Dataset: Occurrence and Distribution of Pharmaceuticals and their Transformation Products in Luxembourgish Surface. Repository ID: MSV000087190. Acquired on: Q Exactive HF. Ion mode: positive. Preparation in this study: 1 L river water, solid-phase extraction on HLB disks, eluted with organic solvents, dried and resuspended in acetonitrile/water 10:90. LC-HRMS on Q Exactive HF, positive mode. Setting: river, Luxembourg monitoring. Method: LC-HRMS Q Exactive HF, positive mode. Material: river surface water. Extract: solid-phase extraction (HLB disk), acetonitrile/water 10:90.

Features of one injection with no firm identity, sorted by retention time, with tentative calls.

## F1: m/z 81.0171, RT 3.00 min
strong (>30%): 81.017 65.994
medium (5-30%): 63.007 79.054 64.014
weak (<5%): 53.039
Precursor loses H2O to 63.007.

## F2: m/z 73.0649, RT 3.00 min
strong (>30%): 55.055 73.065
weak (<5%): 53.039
Likely formula C4H8O ([M+H]+, ion C4H9O+). Likely class: Organooxygen compounds. (p = 0.95).
Assigned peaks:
  55.055 C4H7+ (H2O lost)
  73.065 C4H9O+ precursor
Ranked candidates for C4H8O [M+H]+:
  Butanone, CCC(C)=O (0.47)
  2-methylpropanal, CC(C)C=O (0.11)
  none of these (0.42)

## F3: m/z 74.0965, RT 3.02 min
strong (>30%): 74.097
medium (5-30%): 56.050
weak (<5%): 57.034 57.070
Best ion formula, uncertain: C4H12N+.

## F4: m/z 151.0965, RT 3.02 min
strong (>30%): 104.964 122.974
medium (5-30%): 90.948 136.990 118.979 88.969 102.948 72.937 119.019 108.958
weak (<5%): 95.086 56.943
Likely formula C6H14O4 ([M+H]+, ion C6H15O4+). Much of the strong signal is not assigned to this ion.

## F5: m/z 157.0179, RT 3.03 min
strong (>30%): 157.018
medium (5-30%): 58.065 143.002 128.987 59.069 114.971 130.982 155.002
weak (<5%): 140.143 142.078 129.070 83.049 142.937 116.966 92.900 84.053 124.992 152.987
Precursor loses C2H4 to 128.987, C3H6 to 114.971.

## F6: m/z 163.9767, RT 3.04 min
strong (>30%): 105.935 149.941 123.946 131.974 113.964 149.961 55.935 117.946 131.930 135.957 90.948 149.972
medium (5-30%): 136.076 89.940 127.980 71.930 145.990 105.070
Reads as inorganic or metal-containing ion. (p = 0.80)

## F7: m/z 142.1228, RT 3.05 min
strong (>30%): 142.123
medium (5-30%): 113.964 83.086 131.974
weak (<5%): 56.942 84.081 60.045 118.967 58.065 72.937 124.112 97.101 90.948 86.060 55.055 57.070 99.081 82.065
Best ion formula, uncertain: C8H16NO+.

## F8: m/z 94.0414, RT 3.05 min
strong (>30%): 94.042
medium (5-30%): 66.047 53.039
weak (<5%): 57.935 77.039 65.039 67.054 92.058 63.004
Precursor loses CO to 66.047. Low-mass fragments fit 77.039 C6H5+, 65.039 C5H5+, 53.039 C4H5+.

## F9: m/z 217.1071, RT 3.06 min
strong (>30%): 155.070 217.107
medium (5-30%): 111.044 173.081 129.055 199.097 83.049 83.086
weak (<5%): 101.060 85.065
Tentatively Lactone G (AA-DEG), O=C1CCCCC(=O)OCCOCCO1 or a related isomer (C10H16O5, [M+H]+). (p = 0.61).
Assigned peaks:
  83.049 C5H7O+ (C5H10O4 lost)
  83.086 C6H11+ (C4H6O5 lost)
  85.065 C5H9O+ (C5H8O4 lost)
  101.060 C5H9O2+ (C5H8O3 lost)
  111.044 C6H7O2+ (C4H10O3 lost)
  129.055 C6H9O3+ (C4H8O2 lost)
  155.070 C8H11O3+ (C2H6O2 lost)
  173.081 C8H13O4+ (C2H4O lost)
  199.097 C10H15O4+ (H2O lost)
  217.107 C10H17O5+ precursor
Ranked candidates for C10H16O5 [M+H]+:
  Lactone G (AA-DEG), O=C1CCCCC(=O)OCCOCCO1 (0.46)
  none of these (0.54)

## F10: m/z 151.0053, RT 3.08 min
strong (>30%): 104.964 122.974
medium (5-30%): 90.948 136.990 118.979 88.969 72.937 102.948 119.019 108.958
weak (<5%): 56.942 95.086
Reads as inorganic or metal-containing ion. (p = 0.80)

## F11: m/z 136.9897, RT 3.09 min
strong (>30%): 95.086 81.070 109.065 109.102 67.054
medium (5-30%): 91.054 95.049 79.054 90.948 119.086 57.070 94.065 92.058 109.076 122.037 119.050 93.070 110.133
Likely iron adduct ion: FeC2H9O3+. A better scan would help confirm this. (p = 0.95)

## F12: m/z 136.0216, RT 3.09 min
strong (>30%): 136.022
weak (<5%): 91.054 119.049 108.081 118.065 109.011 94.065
Best ion formula, uncertain: C7H6NS+.

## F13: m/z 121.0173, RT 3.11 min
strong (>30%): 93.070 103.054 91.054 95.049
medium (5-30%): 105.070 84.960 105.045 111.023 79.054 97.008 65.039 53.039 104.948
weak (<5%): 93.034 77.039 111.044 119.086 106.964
Unassigned.

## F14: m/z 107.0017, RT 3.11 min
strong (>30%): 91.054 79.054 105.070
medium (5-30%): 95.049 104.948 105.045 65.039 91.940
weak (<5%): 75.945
No confident match or formula.

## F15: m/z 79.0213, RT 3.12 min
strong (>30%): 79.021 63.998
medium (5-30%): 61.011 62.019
Best structure, with high confidence: Dimethyl sulfoxide, C[S+](C)[O-] (C2H6OS, [M+H]+). (p = 0.90).
Assigned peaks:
  61.011 C2H5S+ (H2O lost)
  79.021 C2H7OS+ precursor
Ranked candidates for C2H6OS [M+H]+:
  Dimethyl sulfoxide, C[S+](C)[O-] (0.90)
  none of these (0.10)

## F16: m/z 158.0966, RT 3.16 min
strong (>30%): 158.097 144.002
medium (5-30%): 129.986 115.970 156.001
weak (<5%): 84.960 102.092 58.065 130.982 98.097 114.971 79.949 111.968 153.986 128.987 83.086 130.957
Best ion formula, uncertain: C11H12N+. This spectrum alone may not be enough to confirm it.

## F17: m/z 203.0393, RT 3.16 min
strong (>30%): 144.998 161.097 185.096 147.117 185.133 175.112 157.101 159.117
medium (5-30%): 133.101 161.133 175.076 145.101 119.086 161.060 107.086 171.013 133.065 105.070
Precursor loses CH4O to 171.013. Low-mass fragments fit 107.086 C8H11+.

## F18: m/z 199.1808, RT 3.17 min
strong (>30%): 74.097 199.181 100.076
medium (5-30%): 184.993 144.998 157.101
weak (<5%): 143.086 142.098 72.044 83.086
Tentatively 3-cyclohexyl-1,1-diethylurea, CCN(CC)C(=O)NC1CCCCC1 or a related isomer (C11H22N2O, [M+H]+). Likely class: Organic carbonic acids and derivatives. (p = 0.51).
Assigned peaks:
  72.044 C3H6NO+ (C8H17N lost)
  74.097 C4H12N+ (C7H11NO lost)
  83.086 C6H11+ (C5H12N2O lost)
  100.076 C5H10NO+ (C6H13N lost)
  199.181 C11H23N2O+ precursor
Ranked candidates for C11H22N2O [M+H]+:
  3-cyclohexyl-1,1-diethylurea, CCN(CC)C(=O)NC1CCCCC1 (0.28)
  none of these (0.72)

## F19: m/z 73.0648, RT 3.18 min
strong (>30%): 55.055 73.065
Likely formula C4H8O ([M+H]+, ion C4H9O+). Likely class: Organooxygen compounds. (p = 0.95).
Assigned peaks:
  55.055 C4H7+ (H2O lost)
  73.065 C4H9O+ precursor
Ranked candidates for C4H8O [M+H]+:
  Butanone, CCC(C)=O (0.47)
  2-methylpropanal, CC(C)C=O (0.11)
  none of these (0.42)

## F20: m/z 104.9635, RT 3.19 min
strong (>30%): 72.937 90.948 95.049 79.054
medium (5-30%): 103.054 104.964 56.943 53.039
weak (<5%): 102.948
Likely iron adduct ion: FeCH5O2+. (p = 0.97)

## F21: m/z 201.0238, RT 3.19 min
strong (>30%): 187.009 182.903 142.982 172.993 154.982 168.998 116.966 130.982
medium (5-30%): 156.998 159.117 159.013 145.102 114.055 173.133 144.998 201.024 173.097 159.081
Precursor loses C2H4 to 172.993, CH4O to 168.998, C2H2O to 159.013, C2H6O to 154.982.

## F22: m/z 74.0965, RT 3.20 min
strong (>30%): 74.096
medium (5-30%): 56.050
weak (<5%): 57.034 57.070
Best ion formula, uncertain: C4H12N+.

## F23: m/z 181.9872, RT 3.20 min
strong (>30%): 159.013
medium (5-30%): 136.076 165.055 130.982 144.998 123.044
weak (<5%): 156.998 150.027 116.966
Reads as inorganic or metal-containing ion. A better scan would help confirm this. (p = 0.78)

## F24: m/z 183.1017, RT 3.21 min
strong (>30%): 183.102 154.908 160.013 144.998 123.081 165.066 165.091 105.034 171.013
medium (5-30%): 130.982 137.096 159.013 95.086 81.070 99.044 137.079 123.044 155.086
Likely formula C10H14O3 ([M+H]+, ion C10H15O3+).

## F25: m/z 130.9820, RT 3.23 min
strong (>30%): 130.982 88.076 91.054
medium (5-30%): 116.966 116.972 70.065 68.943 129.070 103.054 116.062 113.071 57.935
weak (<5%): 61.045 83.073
Not annotated.
